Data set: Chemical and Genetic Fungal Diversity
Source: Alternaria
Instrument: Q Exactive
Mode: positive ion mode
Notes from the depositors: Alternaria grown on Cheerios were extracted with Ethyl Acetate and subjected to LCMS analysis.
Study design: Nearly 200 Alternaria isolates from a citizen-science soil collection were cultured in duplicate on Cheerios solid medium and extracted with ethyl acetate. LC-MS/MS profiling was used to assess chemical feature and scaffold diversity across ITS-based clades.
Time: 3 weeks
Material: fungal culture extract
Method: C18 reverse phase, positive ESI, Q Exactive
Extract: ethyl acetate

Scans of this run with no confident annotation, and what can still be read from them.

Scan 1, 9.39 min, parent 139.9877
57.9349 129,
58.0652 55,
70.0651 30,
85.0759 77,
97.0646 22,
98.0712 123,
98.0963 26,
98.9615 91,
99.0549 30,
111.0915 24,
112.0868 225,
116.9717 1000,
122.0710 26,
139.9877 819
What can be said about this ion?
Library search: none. Formula: undetermined.

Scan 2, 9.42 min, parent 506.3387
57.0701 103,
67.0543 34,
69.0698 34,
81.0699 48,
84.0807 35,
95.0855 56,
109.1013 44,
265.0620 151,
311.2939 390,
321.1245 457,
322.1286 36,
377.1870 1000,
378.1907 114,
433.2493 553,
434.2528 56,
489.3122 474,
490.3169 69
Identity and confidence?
Best ion formula, uncertain: C29H49NO4P+. Confidence 0.51.
Assigned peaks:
- 57.0701 = C4H9+
- 81.0699 = C6H9+
- 95.0855 = C7H11+
- 109.1013 = C8H13+
- 265.0620 = C13H14O4P+
- 321.1245 = C17H22O4P+
- 377.1870 = C21H30O4P+
- 433.2493 = C25H38O4P+ (C4H11N lost)
- 489.3122 = C29H46O4P+ (NH3 lost)

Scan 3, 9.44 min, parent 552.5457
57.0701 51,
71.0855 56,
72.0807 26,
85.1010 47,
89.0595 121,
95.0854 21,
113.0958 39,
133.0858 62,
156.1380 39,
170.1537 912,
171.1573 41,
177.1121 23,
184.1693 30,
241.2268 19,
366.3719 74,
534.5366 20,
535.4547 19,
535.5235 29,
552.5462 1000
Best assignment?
C34H70N3O2+; most likely C34H69N3O2 as [M+H]+. No structure assigned. Confidence 0.79.
Structure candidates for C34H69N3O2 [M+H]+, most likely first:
- CCCCCCCCCCCCCCCCCCCC(=O)NCCCCNCCCNC(=O)CCCCCC (in silico) 0.12
- not listed 0.88
Assigned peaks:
- 57.0701 = C4H9+
- 71.0855 = C5H11+
- 85.1010 = C6H13+
- 113.0958 = C7H13O+
- 156.1380 = C9H18NO+
- 170.1537 = C10H20NO+
- 366.3719 = C24H48NO+
- 552.5462 = precursor

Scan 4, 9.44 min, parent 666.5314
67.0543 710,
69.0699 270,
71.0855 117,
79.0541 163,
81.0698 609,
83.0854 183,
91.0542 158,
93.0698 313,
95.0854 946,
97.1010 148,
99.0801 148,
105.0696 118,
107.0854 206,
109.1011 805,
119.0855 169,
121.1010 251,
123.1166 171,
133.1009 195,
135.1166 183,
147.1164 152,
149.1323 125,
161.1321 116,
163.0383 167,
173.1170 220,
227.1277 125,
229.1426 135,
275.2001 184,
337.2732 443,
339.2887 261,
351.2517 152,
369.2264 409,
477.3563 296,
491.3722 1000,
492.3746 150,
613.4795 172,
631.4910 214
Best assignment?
Best ion formula, uncertain: C39H72NO7+. Another ion of the same compound would help confirm this. Confidence 0.56.
Assigned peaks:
- 67.0543 = C5H7+
- 69.0699 = C5H9+
- 71.0855 = C5H11+
- 79.0541 = C6H7+
- 81.0698 = C6H9+
- 83.0854 = C6H11+
- 91.0542 = C7H7+
- 93.0698 = C7H9+
- 95.0854 = C7H11+
- 97.1010 = C7H13+
- 99.0801 = C6H11O+
- 105.0696 = C8H9+
- 107.0854 = C8H11+
- 109.1011 = C8H13+
- 119.0855 = C9H11+
- 121.1010 = C9H13+
- 123.1166 = C9H15+
- 133.1009 = C10H13+
- 135.1166 = C10H15+
- 147.1164 = C11H15+
- 149.1323 = C11H17+
- 161.1321 = C12H17+
- 163.0383 = C9H7O3+
- 173.1170 = C9H17O3+
- 227.1277 = C12H19O4+
- 229.1426 = C12H21O4+
- 275.2001 = C18H27O2+
- 337.2732 = C21H37O3+
- 339.2887 = C21H39O3+
- 351.2517 = C21H35O4+
- 369.2264 = C20H33O6+
- 477.3563 = C29H49O5+
- 491.3722 = C30H51O5+
- 631.4910 = C39H67O6+ (H2O + NH3 lost)

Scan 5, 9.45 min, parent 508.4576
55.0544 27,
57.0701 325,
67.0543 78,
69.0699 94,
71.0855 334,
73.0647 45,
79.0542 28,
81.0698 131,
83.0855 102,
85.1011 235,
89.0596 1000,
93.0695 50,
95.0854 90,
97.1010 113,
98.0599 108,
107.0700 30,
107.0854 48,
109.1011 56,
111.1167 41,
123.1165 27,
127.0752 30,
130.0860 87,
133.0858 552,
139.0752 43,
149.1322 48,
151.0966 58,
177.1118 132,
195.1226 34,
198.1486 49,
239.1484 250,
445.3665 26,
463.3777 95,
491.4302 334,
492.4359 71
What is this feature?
Tentatively 2-[2-[2-[2-(2-octadecoxyethoxy)ethoxy]ethoxy]ethoxy]ethanol, CCCCCCCCCCCCCCCCCCOCCOCCOCCOCCOCCO or a related isomer (C28H58O6, [M+NH4]+). Class: Organooxygen compounds. Confidence 0.55.
Structure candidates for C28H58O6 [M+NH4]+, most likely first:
- 2-[2-[2-[2-(2-octadecoxyethoxy)ethoxy]ethoxy]ethoxy]ethanol, CCCCCCCCCCCCCCCCCCOCCOCCOCCOCCOCCO 0.55
- not listed 0.45
Assigned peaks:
- 57.0701 = C4H9+
- 67.0543 = C5H7+
- 69.0699 = C5H9+
- 71.0855 = C5H11+
- 73.0647 = C4H9O+
- 81.0698 = C6H9+
- 83.0855 = C6H11+
- 85.1011 = C6H13+
- 93.0695 = C7H9+
- 95.0854 = C7H11+
- 97.1010 = C7H13+
- 107.0854 = C8H11+
- 109.1011 = C8H13+
- 111.1167 = C8H15+
- 139.0752 = C8H11O2+
- 149.1322 = C11H17+
- 151.0966 = C6H15O4+
- 198.1486 = C11H20NO2+
- 239.1484 = C10H23O6+
- 491.4302 = C28H59O6+ (NH3 lost)

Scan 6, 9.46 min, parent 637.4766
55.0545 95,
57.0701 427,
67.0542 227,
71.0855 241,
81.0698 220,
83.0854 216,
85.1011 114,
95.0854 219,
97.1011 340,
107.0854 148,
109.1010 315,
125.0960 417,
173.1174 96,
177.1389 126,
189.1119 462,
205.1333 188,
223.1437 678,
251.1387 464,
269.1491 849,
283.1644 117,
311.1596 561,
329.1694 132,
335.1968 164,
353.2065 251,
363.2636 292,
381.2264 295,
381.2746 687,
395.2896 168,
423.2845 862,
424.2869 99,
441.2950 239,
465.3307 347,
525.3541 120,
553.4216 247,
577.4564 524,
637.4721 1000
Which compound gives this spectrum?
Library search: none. Ranked ion formulas (unconfirmed): C36H65N2O7+ 0.31. Neutral losses: C2H4O2 to 577.4564. By mass alone: 173.1174 C9H17O3+, 125.0960 C8H13O+, 109.1010 C8H13+, 107.0854 C8H11+, 97.1011 C7H13+, 95.0854 C7H11+, 85.1011 C6H13+, 83.0854 C6H11+, 81.0698 C6H9+, 71.0855 C5H11+, 67.0542 C5H7+, 57.0701 C4H9+, 55.0545 C4H7+.

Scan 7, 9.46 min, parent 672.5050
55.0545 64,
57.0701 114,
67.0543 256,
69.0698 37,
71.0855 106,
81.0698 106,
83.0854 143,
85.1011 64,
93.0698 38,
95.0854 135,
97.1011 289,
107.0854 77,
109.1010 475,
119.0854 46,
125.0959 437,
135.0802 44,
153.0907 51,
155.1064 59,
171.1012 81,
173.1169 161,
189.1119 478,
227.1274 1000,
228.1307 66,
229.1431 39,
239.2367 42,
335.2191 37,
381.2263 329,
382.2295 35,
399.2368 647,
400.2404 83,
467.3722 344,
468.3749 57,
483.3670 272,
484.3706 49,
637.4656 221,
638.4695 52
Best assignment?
Best ion formula, uncertain: C37H70NO9+.
Assigned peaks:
- 55.0545 = C4H7+
- 57.0701 = C4H9+
- 67.0543 = C5H7+
- 71.0855 = C5H11+
- 81.0698 = C6H9+
- 83.0854 = C6H11+
- 85.1011 = C6H13+
- 95.0854 = C7H11+
- 97.1011 = C7H13+
- 107.0854 = C8H11+
- 109.1010 = C8H13+
- 119.0854 = C9H11+
- 125.0959 = C8H13O+
- 135.0802 = C9H11O+
- 153.0907 = C9H13O2+
- 155.1064 = C9H15O2+
- 171.1012 = C9H15O3+
- 173.1169 = C9H17O3+
- 189.1119 = C9H17O4+
- 227.1274 = C12H19O4+
- 239.2367 = C16H31O+
- 399.2368 = C21H35O7+
- 467.3722 = C28H51O5+
- 483.3670 = C28H51O6+
- 637.4656 = C37H65O8+ (H2O + NH3 lost)

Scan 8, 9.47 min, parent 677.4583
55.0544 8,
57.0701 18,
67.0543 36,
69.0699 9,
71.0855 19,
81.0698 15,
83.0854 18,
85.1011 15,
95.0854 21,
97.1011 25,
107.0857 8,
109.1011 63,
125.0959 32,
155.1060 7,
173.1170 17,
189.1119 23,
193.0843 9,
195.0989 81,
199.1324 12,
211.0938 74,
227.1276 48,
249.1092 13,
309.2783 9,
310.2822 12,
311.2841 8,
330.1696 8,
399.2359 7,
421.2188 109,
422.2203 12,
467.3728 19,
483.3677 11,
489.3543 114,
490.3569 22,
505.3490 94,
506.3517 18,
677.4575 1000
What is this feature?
Best ion formula, uncertain: C37H66NaO9+.
Assigned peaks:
- 55.0544 = C4H7+
- 57.0701 = C4H9+
- 67.0543 = C5H7+
- 69.0699 = C5H9+
- 71.0855 = C5H11+
- 81.0698 = C6H9+
- 83.0854 = C6H11+
- 85.1011 = C6H13+
- 95.0854 = C7H11+
- 97.1011 = C7H13+
- 107.0857 = C8H11+
- 109.1011 = C8H13+
- 125.0959 = C8H13O+
- 155.1060 = C9H15O2+
- 173.1170 = C9H17O3+
- 189.1119 = C9H17O4+
- 195.0989 = C9H16NaO3+
- 199.1324 = C11H19O3+
- 211.0938 = C9H16NaO4+
- 227.1276 = C12H19O4+
- 249.1092 = C12H18NaO4+
- 309.2783 = C20H37O2+
- 421.2188 = C21H34NaO7+
- 467.3728 = C28H51O5+
- 483.3677 = C28H51O6+
- 489.3543 = C28H50NaO5+
- 505.3490 = C28H50NaO6+
- 677.4575 = precursor

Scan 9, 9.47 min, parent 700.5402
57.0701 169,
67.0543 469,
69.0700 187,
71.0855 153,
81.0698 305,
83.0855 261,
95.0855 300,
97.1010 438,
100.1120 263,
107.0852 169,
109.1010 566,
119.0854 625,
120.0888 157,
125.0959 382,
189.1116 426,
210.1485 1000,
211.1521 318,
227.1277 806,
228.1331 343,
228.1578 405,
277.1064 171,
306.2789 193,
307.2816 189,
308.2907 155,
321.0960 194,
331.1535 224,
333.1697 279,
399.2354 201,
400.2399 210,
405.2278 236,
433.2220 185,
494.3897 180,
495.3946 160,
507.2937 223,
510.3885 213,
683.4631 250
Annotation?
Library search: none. Formula: undetermined. By mass alone: 125.0959 C8H13O+, 119.0854 C9H11+, 109.1010 C8H13+, 107.0852 C8H11+, 100.1120 C6H14N+, 97.1010 C7H13+, 95.0855 C7H11+, 83.0855 C6H11+, 81.0698 C6H9+, 71.0855 C5H11+, 69.0700 C5H9+, 67.0543 C5H7+, 57.0701 C4H9+.

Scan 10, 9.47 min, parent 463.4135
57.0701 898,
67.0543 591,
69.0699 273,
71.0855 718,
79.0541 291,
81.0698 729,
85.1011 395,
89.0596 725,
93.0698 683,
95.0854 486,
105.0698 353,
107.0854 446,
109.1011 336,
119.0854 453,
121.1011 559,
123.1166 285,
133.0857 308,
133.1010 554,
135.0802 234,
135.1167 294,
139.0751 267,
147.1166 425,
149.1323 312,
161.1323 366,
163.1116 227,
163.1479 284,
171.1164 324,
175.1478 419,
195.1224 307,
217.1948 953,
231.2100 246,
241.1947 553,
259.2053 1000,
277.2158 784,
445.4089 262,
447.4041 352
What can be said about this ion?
Best ion formula, uncertain: C30H55O3+. Confidence 0.63.
Assigned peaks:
- 57.0701 = C4H9+
- 67.0543 = C5H7+
- 69.0699 = C5H9+
- 71.0855 = C5H11+
- 79.0541 = C6H7+
- 81.0698 = C6H9+
- 85.1011 = C6H13+
- 93.0698 = C7H9+
- 95.0854 = C7H11+
- 105.0698 = C8H9+
- 107.0854 = C8H11+
- 109.1011 = C8H13+
- 119.0854 = C9H11+
- 121.1011 = C9H13+
- 123.1166 = C9H15+
- 133.1010 = C10H13+
- 135.0802 = C9H11O+
- 135.1167 = C10H15+
- 139.0751 = C8H11O2+
- 147.1166 = C11H15+
- 149.1323 = C11H17+
- 161.1323 = C12H17+
- 163.1116 = C11H15O+
- 163.1479 = C12H19+
- 171.1164 = C13H15+
- 175.1478 = C13H19+
- 217.1948 = C16H25+
- 231.2100 = C17H27+
- 241.1947 = C18H25+
- 277.2158 = C18H29O2+

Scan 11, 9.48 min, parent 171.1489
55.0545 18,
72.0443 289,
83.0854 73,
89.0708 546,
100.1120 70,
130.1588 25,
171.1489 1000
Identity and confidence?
Tentatively 3-Cyclohexyl-1,1-dimethylurea, CN(C)C(=O)NC1CCCCC1 (C9H18N2O, [M+H]+). Confidence 0.53.
Structure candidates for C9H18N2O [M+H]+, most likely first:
- 3-Cyclohexyl-1,1-dimethylurea, CN(C)C(=O)NC1CCCCC1 0.53
- not listed 0.47
Assigned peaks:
- 72.0443 = C3H6NO+ (C6H13N lost)
- 83.0854 = C6H11+ (C3H8N2O lost)
- 89.0708 = C3H9N2O+ (C6H10 lost)
- 100.1120 = C6H14N+ (C3H5NO lost)
- 171.1489 = precursor

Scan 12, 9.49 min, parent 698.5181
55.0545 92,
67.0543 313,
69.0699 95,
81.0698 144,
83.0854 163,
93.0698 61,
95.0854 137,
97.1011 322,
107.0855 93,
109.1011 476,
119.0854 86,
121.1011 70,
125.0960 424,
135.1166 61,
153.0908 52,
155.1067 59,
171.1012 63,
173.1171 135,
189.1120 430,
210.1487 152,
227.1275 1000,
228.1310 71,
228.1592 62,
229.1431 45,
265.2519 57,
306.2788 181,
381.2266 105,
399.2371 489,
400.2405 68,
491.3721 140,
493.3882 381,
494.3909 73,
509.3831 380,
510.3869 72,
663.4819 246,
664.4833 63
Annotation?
Best ion formula, uncertain: C39H72NO9+.
Assigned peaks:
- 55.0545 = C4H7+
- 67.0543 = C5H7+
- 69.0699 = C5H9+
- 81.0698 = C6H9+
- 83.0854 = C6H11+
- 93.0698 = C7H9+
- 95.0854 = C7H11+
- 97.1011 = C7H13+
- 107.0855 = C8H11+
- 109.1011 = C8H13+
- 119.0854 = C9H11+
- 121.1011 = C9H13+
- 125.0960 = C8H13O+
- 135.1166 = C10H15+
- 153.0908 = C9H13O2+
- 155.1067 = C9H15O2+
- 171.1012 = C9H15O3+
- 173.1171 = C9H17O3+
- 189.1120 = C9H17O4+
- 210.1487 = C12H20NO2+
- 227.1275 = C12H19O4+
- 228.1592 = C12H22NO3+
- 229.1431 = C12H21O4+
- 265.2519 = C18H33O+
- 306.2788 = C20H36NO+
- 381.2266 = C21H33O6+
- 399.2371 = C21H35O7+
- 491.3721 = C30H51O5+
- 493.3882 = C30H53O5+
- 509.3831 = C30H53O6+
- 663.4819 = C39H67O8+ (H2O + NH3 lost)

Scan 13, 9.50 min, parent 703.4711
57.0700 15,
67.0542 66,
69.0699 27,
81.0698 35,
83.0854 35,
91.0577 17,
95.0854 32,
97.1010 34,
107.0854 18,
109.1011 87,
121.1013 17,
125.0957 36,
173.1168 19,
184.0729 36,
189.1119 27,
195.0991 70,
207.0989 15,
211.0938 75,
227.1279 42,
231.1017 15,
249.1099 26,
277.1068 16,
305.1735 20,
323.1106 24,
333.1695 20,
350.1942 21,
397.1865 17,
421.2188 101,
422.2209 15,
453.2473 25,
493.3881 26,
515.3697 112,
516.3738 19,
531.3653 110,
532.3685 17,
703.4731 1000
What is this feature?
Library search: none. Formula: undetermined. By mass alone: 173.1168 C9H17O3+, 125.0957 C8H13O+, 121.1013 C9H13+, 109.1011 C8H13+, 107.0854 C8H11+, 97.1010 C7H13+, 95.0854 C7H11+, 83.0854 C6H11+, 81.0698 C6H9+, 69.0699 C5H9+, 67.0542 C5H7+, 57.0700 C4H9+.

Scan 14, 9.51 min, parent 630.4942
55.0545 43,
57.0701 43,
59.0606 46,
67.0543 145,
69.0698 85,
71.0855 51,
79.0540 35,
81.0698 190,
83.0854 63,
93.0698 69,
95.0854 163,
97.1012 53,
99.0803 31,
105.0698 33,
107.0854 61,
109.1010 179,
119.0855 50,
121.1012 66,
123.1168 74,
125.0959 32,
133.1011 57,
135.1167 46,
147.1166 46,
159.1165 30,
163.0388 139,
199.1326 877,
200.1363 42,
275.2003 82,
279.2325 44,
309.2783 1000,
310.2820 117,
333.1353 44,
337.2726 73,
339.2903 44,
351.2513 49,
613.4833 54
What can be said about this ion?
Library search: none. Ranked ion formulas (unconfirmed): C35H68NO8+ 0.33. By mass alone: 133.1011 C10H13+, 123.1168 C9H15+, 121.1012 C9H13+, 119.0855 C9H11+, 109.1010 C8H13+, 107.0854 C8H11+, 97.1012 C7H13+, 95.0854 C7H11+, 93.0698 C7H9+, 83.0854 C6H11+, 81.0698 C6H9+, 71.0855 C5H11+, 69.0698 C5H9+, 67.0543 C5H7+.

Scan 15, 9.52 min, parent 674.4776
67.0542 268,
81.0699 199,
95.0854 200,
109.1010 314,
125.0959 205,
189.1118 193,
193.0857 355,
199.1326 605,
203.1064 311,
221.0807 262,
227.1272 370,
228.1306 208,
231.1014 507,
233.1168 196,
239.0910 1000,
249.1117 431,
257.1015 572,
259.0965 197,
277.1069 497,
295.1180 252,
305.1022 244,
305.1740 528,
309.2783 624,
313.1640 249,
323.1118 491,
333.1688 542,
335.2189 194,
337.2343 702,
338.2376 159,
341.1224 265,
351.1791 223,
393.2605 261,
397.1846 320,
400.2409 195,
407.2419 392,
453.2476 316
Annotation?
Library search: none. Formula: undetermined. By mass alone: 125.0959 C8H13O+, 109.1010 C8H13+, 95.0854 C7H11+, 81.0699 C6H9+, 67.0542 C5H7+.
